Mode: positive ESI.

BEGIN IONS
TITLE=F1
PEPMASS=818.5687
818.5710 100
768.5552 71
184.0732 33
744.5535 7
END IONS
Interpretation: Best ion formula, uncertain: C47H81NO8P+. Likely class: Glycerophospholipids. Confidence 0.81. RT 353 s.
Peak assignments: 818.5710 = C47H81NO8P+ precursor | 768.5552 = C43H79NO8P+ | 184.0732 = C5H15NO4P+

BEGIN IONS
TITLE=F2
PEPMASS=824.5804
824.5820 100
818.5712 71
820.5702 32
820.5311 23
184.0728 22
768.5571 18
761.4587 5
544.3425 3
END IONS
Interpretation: Best ion formula, uncertain: C46H83NO9P+. RT 354 s.

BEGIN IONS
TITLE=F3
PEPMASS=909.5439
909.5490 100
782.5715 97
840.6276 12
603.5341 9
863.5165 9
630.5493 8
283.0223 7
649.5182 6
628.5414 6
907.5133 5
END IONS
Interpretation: Ion formula C47H83NaO13P+; adduct and structure open. Another ion of the same compound would help confirm this. RT 354 s.

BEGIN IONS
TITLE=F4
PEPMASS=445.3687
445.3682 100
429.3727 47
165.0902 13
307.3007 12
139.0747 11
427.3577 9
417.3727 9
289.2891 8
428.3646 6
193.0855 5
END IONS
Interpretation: Best ion formula, uncertain: C29H49O3+. Confidence 0.86. RT 355 s.
Peak assignments: 445.3682 = C29H49O3+ precursor | 428.3646 = C29H48O2+• | 427.3577 = C29H47O2+ | 417.3727 = C28H49O2+ | 307.3007 = C21H39O+ | 289.2891 = C21H37+ | 193.0855 = C11H13O3+ | 165.0902 = C10H13O2+ | 139.0747 = C8H11O2+

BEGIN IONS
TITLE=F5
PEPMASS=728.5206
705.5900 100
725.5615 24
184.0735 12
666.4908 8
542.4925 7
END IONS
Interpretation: Best ion formula, uncertain: C40H75NO8P+. Much of the strong signal is not assigned to this ion. RT 361 s.

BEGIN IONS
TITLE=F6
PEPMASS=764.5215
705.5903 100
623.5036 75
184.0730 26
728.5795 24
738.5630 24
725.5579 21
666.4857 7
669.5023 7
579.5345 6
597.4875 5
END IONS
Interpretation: Best ion formula, uncertain: C43H75NO8P+. RT 361 s.

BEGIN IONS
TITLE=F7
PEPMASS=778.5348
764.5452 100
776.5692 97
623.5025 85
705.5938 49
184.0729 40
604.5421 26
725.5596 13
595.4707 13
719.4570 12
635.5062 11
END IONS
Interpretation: Best ion formula, uncertain: C42H78NNaO8P+. A better scan would help confirm this. RT 361 s.

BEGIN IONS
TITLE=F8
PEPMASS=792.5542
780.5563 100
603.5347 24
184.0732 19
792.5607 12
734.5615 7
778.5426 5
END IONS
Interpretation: C45H79NO8P+; most likely C45H78NO8P as [M+H]+. No structure assigned. Likely class: Glycerophospholipids. Confidence 0.71. RT 361 s.
Peak assignments: 792.5607 = C45H79NO8P+ precursor | 778.5426 = C44H77NO8P+ | 603.5347 = C39H71O4+ | 184.0732 = C5H15NO4P+

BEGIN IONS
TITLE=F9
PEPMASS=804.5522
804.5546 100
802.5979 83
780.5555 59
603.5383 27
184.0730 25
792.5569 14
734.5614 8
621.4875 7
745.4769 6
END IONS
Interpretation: Best ion formula, uncertain: C46H79NO8P+. RT 362 s.

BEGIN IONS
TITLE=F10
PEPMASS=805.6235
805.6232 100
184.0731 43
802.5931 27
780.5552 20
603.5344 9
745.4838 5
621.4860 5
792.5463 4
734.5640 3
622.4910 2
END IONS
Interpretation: C47H86N2O6P+; most likely C47H85N2O6P as [M+H]+. No structure assigned. RT 362 s.

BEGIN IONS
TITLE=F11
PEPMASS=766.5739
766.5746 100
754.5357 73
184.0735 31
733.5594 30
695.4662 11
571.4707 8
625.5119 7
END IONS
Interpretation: Best ion formula, uncertain: C44H81NO7P+. RT 364 s.

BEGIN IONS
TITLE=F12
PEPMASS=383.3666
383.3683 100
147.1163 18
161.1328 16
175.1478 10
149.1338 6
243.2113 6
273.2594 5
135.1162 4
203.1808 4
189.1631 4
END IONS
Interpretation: Best ion formula, uncertain: C28H47+. Confidence 0.79. RT 378 s.
Peak assignments: 383.3683 = C28H47+ precursor | 273.2594 = C20H33+ | 243.2113 = C18H27+ | 203.1808 = C15H23+ | 189.1631 = C14H21+ | 175.1478 = C13H19+ | 161.1328 = C12H17+ | 149.1338 = C11H17+ | 147.1163 = C11H15+ | 135.1162 = C10H15+

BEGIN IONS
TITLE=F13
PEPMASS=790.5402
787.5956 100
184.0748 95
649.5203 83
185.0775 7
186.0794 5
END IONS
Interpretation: Ion formula C45H77NO8P+; adduct and structure open. Likely class: Glycerophospholipids. Confidence 0.98. RT 382 s.
Peak assignments: 649.5203 = C43H69O4+

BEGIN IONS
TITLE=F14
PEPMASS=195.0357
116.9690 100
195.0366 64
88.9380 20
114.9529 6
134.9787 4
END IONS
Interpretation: Reads as inorganic or metal-containing ion. Confidence 0.80. RT 385 s.

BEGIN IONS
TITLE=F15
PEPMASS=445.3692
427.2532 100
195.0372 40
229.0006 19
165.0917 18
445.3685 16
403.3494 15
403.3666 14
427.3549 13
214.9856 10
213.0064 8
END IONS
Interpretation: Best ion formula, uncertain: C29H49O3+. A better scan would help confirm this. Much of the strong signal is not assigned to this ion. RT 385 s.

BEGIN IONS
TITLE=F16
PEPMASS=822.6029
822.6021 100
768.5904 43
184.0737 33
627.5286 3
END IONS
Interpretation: C47H85NO8P+; most likely C47H84NO8P as [M+H]+. No structure assigned. Likely class: Glycerophospholipids. Confidence 0.72. RT 396 s.
Peak assignments: 822.6021 = C47H85NO8P+ precursor | 768.5904 = C44H83NO7P+ | 184.0737 = C5H15NO4P+

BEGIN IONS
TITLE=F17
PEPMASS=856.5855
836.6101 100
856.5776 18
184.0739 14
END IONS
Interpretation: Best ion formula, uncertain: C48H84NNaO8P+. A better scan would help confirm this. Much of the strong signal is not assigned to this ion. RT 397 s.

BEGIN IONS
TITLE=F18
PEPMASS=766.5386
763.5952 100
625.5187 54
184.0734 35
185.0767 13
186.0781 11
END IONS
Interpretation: Best ion formula, uncertain: C43H77NO8P+. RT 399 s.

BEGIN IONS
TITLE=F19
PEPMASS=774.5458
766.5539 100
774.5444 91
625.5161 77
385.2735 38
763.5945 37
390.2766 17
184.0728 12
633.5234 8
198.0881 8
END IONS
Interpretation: Ion formula C45H77NO7P+; adduct and structure open. A better scan would help confirm this. RT 399 s.

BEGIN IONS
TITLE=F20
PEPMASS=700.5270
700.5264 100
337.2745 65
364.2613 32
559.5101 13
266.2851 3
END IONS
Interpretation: Tentatively the lipid PE O-34:3 (C39H74NO7P, [M+H]+). Confidence 0.58. RT 403 s.
Peak assignments: 700.5264 = C39H75NO7P+ precursor | 559.5101 = C37H67O3+ | 364.2613 = C18H39NO4P+ | 337.2745 = C21H37O3+ | 266.2851 = C18H36N+

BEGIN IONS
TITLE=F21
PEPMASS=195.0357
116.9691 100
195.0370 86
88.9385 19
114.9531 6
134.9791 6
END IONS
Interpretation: Reads as inorganic or metal-containing ion. Confidence 0.80. RT 416 s.

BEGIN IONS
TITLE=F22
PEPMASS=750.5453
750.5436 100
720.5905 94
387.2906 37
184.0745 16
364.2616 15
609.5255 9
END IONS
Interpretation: Ion formula C43H77NO7P+; adduct and structure open. RT 417 s.

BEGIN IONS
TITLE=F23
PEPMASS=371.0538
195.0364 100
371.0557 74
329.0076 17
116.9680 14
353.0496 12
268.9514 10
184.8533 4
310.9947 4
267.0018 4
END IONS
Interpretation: Reads as metal adduct ion. Confidence 0.78. RT 418 s.

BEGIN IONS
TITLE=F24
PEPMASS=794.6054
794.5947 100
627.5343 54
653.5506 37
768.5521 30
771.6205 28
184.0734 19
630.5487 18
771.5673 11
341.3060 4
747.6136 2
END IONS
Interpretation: Tentatively the lipid PC O-38:5 (C46H84NO7P, [M+H]+). A better scan would help confirm this. Confidence 0.60. RT 419 s.
Peak assignments: 630.5487 = C40H72NO4+ | 627.5343 = C41H71O4+ | 341.3060 = C21H41O3+ | 184.0734 = C5H15NO4P+

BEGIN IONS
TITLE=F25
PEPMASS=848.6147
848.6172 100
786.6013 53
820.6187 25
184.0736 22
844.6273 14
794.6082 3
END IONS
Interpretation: Best ion formula, uncertain: C49H87NO8P+. RT 420 s.

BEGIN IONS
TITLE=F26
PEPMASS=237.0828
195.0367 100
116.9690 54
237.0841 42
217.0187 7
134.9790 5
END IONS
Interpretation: Likely calcium adduct ion: CaC8H21O3S+. Confidence 0.93. RT 421 s.

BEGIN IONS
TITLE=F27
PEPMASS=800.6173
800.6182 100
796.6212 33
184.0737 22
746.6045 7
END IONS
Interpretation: Best ion formula, uncertain: C45H87NO8P+. RT 423 s.

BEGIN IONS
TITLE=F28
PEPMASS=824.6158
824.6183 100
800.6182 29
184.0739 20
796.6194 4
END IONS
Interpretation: Best ion formula, uncertain: C47H87NO8P+. RT 424 s.

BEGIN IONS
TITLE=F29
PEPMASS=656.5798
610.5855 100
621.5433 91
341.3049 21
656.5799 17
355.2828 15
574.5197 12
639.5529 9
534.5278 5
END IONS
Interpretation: Reads as inorganic or metal-containing ion. Confidence 0.80. RT 426 s.

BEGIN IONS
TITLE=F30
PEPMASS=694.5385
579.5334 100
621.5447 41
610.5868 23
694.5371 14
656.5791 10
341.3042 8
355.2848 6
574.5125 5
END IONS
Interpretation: Ion formula C37H77NO8P+; adduct and structure open. RT 426 s.

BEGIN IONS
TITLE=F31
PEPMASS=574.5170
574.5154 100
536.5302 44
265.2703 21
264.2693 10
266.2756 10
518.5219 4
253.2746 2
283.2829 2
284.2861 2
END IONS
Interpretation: Ion formula C35H69NNaO3+; adduct and structure open. A better scan would help confirm this. RT 428 s.

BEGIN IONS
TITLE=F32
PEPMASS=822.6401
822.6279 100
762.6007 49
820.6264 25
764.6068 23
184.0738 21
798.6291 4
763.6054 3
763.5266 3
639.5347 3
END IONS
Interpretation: Best ion formula, uncertain: C48H89NO7P+. RT 430 s.

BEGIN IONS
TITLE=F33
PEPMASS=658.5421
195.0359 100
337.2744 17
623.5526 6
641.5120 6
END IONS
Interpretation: Best ion formula, uncertain: C41H72NO5+. A better scan would help confirm this. Much of the strong signal is not assigned to this ion. RT 433 s.

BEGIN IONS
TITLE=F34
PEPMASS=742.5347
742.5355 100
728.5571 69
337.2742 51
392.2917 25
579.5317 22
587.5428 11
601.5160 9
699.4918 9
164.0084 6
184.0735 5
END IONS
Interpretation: Ion formula C39H78NNaO8P+; adduct and structure open. Likely class: Glycerophospholipids. Another ion of the same compound would help confirm this. Confidence 0.91. RT 436 s.
Peak assignments: 742.5355 = C39H78NNaO8P+ precursor | 699.4918 = C37H73NaO8P+ | 601.5160 = C37H70NaO4+ | 164.0084 = C2H8NNaO4P+

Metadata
Organism or sample type: Mus musculus
Treatment: Mediterranean diet (maternal)
Time: 10.1 months of age
Method: QTOF positive mode
Material: plasma
Data set: Metabolomics Workbench ST000779 - GNPS - Lipidomics pilot project for mice exposure to bisphenol A and high fat diets
